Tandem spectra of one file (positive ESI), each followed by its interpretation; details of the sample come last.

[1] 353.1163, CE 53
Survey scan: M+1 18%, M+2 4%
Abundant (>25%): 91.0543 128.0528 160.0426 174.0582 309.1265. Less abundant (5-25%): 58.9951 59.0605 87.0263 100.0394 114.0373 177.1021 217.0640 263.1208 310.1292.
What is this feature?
[M+H]+ of C16H20N2O5S; best candidate, uncertain: Benzylpenicilloic acid, CC1(C)SC(C(NC(=O)Cc2ccccc2)C(=O)O)NC1C(=O)O. Likely class: Carboxylic acids and derivatives. Estimated probability 0.69. tR 7.6 min.
Candidates for C16H20N2O5S [M+H]+, with the chance of each: Benzylpenicilloic acid, CC1(C)SC(C(NC(=O)Cc2ccccc2)C(=O)O)NC1C(=O)O 0.69; CC1(C)C(C(=O)O)N2C(=O)C(NC(=O)Cc3ccccc3)C2[SH]1O 0.07; not listed 0.24
Peak formulas, by exact mass: 58.9951: C2H3S+; 59.0605: C2H7N2+; 87.0263: C4H7S+; 91.0543: C7H7+; 100.0394: C4H6NO2+; 114.0373: C5H8NS+; 128.0528: C6H10NS+; 160.0426: C6H10NO2S+; 174.0582: C7H12NO2S+; 177.1021: C10H13N2O+; 217.0640: C8H13N2O3S+; 263.1208: C14H19N2OS+ (C2H2O4 lost); 309.1265: C15H21N2O3S+ (CO2 lost)

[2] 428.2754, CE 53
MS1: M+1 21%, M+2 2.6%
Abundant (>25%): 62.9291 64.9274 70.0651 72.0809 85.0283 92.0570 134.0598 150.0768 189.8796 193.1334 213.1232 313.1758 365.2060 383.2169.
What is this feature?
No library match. No formula scored well. Precursor loses C2H7N to 383.2169. Small ions: 134.0598 C8H8NO+, 85.0283 C4H5O2+, 72.0809 C4H10N+, 70.0651 C4H8N+. tR 7.6 min.

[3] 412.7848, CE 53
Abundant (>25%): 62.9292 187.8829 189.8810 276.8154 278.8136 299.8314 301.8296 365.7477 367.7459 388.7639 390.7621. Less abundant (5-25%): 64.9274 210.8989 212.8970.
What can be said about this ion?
Likely inorganic or metal-containing ion. Estimated probability 0.80. The spectrum may be mixed. tR 7.6 min.

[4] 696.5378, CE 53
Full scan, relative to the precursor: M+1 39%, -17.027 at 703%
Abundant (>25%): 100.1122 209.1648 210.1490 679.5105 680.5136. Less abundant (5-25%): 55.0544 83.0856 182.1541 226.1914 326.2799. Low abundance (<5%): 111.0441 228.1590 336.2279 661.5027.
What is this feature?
Tentatively O=C1CCCCC(=O)NCCCCCCNC(=O)CCCCC(=O)NCCCCCCNC(=O)CCCCC(=O)NCCCCCCN1 or a related isomer (C36H66N6O6, [M+NH4]+). Estimated probability 0.51. tR 7.6 min.
Candidates for C36H66N6O6 [M+NH4]+, with the chance of each: O=C1CCCCC(=O)NCCCCCCNC(=O)CCCCC(=O)NCCCCCCNC(=O)CCCCC(=O)NCCCCCCN1 0.36; not listed 0.64
Peak formulas, by exact mass: 55.0544: C4H7+; 83.0856: C6H11+; 100.1122: C6H14N+; 182.1541: C11H20NO+; 209.1648: C12H21N2O+; 210.1490: C12H20NO2+; 226.1914: C12H24N3O+; 228.1590: C12H22NO3+; 326.2799: C18H36N3O2+; 336.2279: C18H30N3O3+; 661.5027: C36H65N6O5+ (H2O + NH3 lost); 679.5105: C36H67N6O6+ (NH3 lost)

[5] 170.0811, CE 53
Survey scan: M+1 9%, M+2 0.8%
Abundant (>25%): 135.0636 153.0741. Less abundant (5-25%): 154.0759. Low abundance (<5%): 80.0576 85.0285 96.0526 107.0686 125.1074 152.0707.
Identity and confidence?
The ion is C8H12NO3+. This scan alone may not settle the call. Much of the strong signal is not assigned to this ion. tR 7.6 min.

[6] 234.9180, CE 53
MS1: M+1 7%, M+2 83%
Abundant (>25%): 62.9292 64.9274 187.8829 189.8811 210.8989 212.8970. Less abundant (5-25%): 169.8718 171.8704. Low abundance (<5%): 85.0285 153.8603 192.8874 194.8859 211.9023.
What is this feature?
Likely inorganic or metal-containing ion. Estimated probability 0.80. tR 7.7 min.

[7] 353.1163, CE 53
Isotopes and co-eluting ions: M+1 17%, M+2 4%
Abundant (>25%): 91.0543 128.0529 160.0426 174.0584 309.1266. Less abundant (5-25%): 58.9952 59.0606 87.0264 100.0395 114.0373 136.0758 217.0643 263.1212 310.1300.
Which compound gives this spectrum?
[M+H]+ of C16H20N2O5S; best candidate, uncertain: Benzylpenicilloic acid, CC1(C)SC(C(NC(=O)Cc2ccccc2)C(=O)O)NC1C(=O)O. Likely class: Carboxylic acids and derivatives. Estimated probability 0.69. tR 7.7 min.
Candidates for C16H20N2O5S [M+H]+, with the chance of each: Benzylpenicilloic acid, CC1(C)SC(C(NC(=O)Cc2ccccc2)C(=O)O)NC1C(=O)O 0.69; CC1(C)C(C(=O)O)N2C(=O)C(NC(=O)Cc3ccccc3)C2[SH]1O 0.07; not listed 0.24
Peak formulas, by exact mass: 58.9952: C2H3S+; 59.0606: C2H7N2+; 87.0264: C4H7S+; 91.0543: C7H7+; 100.0395: C4H6NO2+; 114.0373: C5H8NS+; 128.0529: C6H10NS+; 136.0758: C8H10NO+; 160.0426: C6H10NO2S+; 174.0584: C7H12NO2S+; 217.0643: C8H13N2O3S+; 263.1212: C14H19N2OS+ (C2H2O4 lost); 309.1266: C15H21N2O3S+ (CO2 lost)

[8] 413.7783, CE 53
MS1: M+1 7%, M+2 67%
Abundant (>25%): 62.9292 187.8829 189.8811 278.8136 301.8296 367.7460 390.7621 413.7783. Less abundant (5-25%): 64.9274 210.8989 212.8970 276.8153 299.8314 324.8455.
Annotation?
Likely inorganic or metal-containing ion. Estimated probability 0.80. tR 7.7 min.

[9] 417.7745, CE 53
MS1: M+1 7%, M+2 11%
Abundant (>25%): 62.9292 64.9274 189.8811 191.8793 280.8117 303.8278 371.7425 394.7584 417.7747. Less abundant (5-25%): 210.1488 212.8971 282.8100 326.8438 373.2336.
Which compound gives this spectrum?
Likely inorganic or metal-containing ion. Estimated probability 0.80. tR 7.7 min.

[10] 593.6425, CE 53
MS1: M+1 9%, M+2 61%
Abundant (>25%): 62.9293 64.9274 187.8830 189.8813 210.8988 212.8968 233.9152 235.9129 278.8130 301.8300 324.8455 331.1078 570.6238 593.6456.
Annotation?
Likely inorganic or metal-containing ion. Estimated probability 0.80. tR 7.7 min.

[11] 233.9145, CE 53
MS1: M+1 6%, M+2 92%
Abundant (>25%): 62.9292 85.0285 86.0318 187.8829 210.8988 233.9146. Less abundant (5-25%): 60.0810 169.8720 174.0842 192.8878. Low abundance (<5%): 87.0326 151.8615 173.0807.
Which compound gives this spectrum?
Likely inorganic or metal-containing ion. Estimated probability 0.80. tR 7.7 min.

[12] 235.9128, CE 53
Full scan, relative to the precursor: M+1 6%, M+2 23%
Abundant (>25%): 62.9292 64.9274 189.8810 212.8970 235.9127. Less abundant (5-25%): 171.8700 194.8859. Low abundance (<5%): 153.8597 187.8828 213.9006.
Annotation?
Likely inorganic or metal-containing ion. Estimated probability 0.80. tR 7.7 min.

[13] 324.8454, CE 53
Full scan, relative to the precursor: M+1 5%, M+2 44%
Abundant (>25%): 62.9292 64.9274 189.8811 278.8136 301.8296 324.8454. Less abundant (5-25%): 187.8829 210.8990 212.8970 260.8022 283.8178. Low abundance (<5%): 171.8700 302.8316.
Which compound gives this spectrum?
Likely inorganic or metal-containing ion. Estimated probability 0.80. tR 7.7 min.

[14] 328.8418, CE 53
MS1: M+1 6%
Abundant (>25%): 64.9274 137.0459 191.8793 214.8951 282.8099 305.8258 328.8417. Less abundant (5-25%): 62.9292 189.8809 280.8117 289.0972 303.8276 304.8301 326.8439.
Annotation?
Likely inorganic or metal-containing ion. Estimated probability 0.80. tR 7.7 min.

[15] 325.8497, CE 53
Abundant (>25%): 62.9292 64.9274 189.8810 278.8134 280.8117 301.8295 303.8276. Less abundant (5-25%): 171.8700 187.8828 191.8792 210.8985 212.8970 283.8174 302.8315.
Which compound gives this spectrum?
Likely inorganic or metal-containing ion. Estimated probability 0.80. tR 7.7 min.

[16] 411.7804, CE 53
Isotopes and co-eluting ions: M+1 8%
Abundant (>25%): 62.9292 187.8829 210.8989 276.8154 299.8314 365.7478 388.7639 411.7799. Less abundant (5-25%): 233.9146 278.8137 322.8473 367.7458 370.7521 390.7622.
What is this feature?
Likely inorganic or metal-containing ion. Estimated probability 0.80. tR 7.8 min.

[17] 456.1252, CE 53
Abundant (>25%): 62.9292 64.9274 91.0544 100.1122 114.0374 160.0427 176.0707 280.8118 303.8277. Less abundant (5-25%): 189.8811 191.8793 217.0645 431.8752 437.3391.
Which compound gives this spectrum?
Likely formula C19H25N3O6S2 ([M+H]+, ion C19H26N3O6S2+). The spectrum may be mixed. tR 7.8 min.

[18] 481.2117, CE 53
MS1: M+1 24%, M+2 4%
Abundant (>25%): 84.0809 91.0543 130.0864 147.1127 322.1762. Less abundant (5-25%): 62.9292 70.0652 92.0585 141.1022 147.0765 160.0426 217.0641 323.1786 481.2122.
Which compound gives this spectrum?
Tentatively penicilloyl polylysine, CC1(C)SC(C(NC(=O)Cc2ccccc2)C(=O)NCCCCC(N)C(=O)O)NC1C(=O)O or a related isomer (C22H32N4O6S, [M+H]+). Likely class: Carboxylic acids and derivatives. Estimated probability 0.52. tR 7.8 min.
Candidates for C22H32N4O6S [M+H]+, with the chance of each: penicilloyl polylysine, CC1(C)SC(C(NC(=O)Cc2ccccc2)C(=O)NCCCCC(N)C(=O)O)NC1C(=O)O 0.31; not listed 0.69
Peak formulas, by exact mass: 70.0652: C4H8N+; 84.0809: C5H10N+; 91.0543: C7H7+; 130.0864: C6H12NO2+; 141.1022: C7H13N2O+; 147.0765: C5H11N2O3+; 147.1127: C6H15N2O2+; 160.0426: C6H10NO2S+; 322.1762: C16H24N3O4+; 481.2122: C22H33N4O6S+ (precursor)

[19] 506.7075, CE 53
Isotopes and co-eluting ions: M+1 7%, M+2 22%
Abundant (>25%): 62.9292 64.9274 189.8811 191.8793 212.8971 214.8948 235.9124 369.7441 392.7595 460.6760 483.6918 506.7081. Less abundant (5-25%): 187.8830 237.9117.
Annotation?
Likely inorganic or metal-containing ion. Estimated probability 0.80. tR 7.8 min.

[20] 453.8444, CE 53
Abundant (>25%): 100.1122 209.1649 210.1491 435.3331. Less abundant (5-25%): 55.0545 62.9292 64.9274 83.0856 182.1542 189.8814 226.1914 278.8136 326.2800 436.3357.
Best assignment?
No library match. No formula scored well. Small ions: 100.1122 C6H14N+, 83.0856 C6H11+, 55.0545 C4H7+. The spectrum may be mixed. tR 7.8 min.

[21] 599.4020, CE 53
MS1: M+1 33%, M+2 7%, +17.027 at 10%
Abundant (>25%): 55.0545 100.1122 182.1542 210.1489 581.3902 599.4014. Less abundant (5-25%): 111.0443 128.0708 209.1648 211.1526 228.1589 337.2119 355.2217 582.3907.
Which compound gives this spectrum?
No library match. Candidate ion formulas, none certain: C30H55N4O8+ 0.15. Small ions: 128.0708 C6H10NO2+, 111.0443 C6H7O2+, 100.1122 C6H14N+, 55.0545 C4H7+. tR 7.8 min.

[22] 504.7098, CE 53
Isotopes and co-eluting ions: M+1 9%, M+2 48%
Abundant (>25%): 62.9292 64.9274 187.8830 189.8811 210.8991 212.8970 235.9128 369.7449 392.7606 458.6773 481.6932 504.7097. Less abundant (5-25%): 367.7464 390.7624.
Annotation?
Likely inorganic or metal-containing ion. Estimated probability 0.80. tR 7.8 min.

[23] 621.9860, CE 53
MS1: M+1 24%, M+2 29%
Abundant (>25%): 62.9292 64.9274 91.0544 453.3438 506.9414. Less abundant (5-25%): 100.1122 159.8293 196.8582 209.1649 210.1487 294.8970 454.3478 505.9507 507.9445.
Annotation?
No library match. No formula scored well. Small ions: 100.1122 C6H14N+, 91.0544 C7H7+. tR 7.8 min.

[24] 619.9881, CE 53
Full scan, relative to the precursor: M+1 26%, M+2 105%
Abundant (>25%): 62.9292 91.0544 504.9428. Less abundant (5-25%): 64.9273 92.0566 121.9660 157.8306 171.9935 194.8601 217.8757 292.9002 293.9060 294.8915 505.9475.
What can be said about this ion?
Likely inorganic or metal-containing ion. Estimated probability 0.80. tR 7.8 min.

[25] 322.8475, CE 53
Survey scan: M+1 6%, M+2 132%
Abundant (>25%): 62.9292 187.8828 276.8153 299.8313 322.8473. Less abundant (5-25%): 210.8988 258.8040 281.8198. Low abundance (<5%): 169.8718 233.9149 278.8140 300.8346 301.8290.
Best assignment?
Likely inorganic or metal-containing ion. Estimated probability 0.80. tR 7.8 min.

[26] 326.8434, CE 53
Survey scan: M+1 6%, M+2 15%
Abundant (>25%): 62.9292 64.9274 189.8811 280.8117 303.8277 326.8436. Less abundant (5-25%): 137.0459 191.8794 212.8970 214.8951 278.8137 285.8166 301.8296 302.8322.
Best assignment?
Likely inorganic or metal-containing ion. Estimated probability 0.80. tR 7.8 min.

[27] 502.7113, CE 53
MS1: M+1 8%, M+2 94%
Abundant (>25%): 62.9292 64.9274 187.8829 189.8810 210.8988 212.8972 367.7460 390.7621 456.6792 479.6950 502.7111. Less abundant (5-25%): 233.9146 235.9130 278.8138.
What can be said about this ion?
Likely inorganic or metal-containing ion. Estimated probability 0.80. tR 7.8 min.

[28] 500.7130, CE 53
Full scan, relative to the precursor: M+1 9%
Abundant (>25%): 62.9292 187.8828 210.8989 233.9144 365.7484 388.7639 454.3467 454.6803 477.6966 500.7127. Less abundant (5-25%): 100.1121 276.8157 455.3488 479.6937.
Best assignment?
Likely inorganic or metal-containing ion. Estimated probability 0.80. tR 7.8 min.

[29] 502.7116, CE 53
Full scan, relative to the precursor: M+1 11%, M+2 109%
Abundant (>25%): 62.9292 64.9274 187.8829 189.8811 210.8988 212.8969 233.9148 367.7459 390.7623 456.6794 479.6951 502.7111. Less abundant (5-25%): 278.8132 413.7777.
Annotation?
Likely inorganic or metal-containing ion. Estimated probability 0.80. tR 7.8 min.

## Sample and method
Acquired on: Thermo Q Exactive Orbitrap
Method: MS/MS positive mode
Run type: pooled QC
This injection: chromatography: HILIC; SeQuant ZIC-pHILIC (150 x 4.2 mm, 5 um); material: Cultured cells
Dataset: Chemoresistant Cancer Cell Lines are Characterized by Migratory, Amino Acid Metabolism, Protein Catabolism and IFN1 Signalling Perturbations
